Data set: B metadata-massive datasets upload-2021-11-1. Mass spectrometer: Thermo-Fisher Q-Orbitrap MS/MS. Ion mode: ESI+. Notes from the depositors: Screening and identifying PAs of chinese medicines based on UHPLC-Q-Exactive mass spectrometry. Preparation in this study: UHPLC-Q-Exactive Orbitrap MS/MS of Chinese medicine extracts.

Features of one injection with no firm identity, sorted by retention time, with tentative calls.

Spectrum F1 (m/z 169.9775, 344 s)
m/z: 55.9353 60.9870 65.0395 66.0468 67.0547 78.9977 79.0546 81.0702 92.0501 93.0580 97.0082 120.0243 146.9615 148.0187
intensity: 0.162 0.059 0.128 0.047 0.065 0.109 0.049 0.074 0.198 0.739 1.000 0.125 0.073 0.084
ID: No formula scored well. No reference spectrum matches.

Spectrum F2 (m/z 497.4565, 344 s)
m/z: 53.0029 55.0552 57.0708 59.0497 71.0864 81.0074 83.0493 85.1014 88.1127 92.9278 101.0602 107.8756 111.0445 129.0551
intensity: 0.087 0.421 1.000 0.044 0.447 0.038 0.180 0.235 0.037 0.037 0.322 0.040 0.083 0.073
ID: Best ion formula, uncertain: C31H61O4+.
Assigned peaks: m/z 53.0029 C3HO+; m/z 55.0552 C4H7+; m/z 57.0708 C4H9+; m/z 59.0497 C3H7O+; m/z 71.0864 C5H11+; m/z 83.0493 C5H7O+; m/z 85.1014 C6H13+; m/z 101.0602 C5H9O2+; m/z 111.0445 C6H7O2+; m/z 129.0551 C6H9O3+

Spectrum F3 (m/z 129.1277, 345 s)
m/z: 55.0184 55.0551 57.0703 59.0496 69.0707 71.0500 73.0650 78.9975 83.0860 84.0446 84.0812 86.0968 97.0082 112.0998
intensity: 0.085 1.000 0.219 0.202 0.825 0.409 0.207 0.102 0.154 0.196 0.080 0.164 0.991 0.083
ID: Losses from the precursor: C2H6O to 83.0860, C4H8 to 73.0650. Fragments with one fitting formula: 86.0968 C5H12N+, 84.0812 C5H10N+, 83.0860 C6H11+, 73.0650 C4H9O+, 59.0496 C3H7O+, 57.0703 C4H9+. No formula scored well. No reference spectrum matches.

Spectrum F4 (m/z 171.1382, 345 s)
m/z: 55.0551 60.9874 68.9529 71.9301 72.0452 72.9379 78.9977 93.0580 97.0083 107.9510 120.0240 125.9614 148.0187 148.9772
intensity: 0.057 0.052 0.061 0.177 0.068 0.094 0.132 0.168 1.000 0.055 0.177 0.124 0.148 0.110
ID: C10H19O2+; most likely C10H18O2 as [M+H]+. No structure assigned. Much of the strong signal is not assigned to this ion.

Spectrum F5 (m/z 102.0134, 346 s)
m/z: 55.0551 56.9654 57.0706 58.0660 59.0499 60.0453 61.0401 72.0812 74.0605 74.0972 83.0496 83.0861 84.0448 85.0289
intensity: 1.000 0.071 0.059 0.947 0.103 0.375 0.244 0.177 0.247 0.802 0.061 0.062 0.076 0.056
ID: No formula scored well. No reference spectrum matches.

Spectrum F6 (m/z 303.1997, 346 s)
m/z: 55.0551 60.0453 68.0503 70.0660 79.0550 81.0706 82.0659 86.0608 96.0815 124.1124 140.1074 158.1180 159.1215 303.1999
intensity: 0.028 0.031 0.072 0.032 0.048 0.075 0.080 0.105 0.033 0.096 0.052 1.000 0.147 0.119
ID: C15H28NO5+; most likely C15H27NO5 as [M+H]+. No structure assigned. The selected precursor is its M+1 isotope peak.

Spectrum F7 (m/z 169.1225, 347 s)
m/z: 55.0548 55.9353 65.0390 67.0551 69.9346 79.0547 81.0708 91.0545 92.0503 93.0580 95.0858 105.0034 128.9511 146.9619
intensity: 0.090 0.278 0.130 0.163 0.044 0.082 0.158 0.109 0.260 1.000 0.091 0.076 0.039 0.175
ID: C10H17O2+; most likely C10H16O2 as [M+H]+. No structure assigned. Much of the strong signal is not assigned to this ion.

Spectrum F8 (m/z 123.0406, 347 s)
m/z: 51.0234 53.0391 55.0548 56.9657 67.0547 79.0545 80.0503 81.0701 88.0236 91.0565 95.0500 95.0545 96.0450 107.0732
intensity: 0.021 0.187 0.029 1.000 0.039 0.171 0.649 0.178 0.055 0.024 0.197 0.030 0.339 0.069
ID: Fragments with one fitting formula: 53.0391 C4H5+. No formula scored well. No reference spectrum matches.
